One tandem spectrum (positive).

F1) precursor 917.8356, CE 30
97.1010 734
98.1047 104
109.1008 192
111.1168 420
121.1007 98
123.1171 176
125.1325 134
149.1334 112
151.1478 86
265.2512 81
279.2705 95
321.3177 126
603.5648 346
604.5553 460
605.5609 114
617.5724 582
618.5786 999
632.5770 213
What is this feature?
The ion is C58H110NO6+. What was isolated is the M+1 isotope of that ion. The spectrum may be mixed. It comes off at 21.7 min.

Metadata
Source: Caenorhabditis elegans
Mass spectrometer: Thermo Orbitrap ID-X Tribrid
Sample metadata: time: day 1 adult; genotype: osm-8(dr170) ptr-23(dr180) double mutant; method: positive mode lipidomics, C18; medium: NGM plates with OP50, 51 mM NaCl; material: whole worms (day 1 adults); sample source: C.Elegans tissue
Project: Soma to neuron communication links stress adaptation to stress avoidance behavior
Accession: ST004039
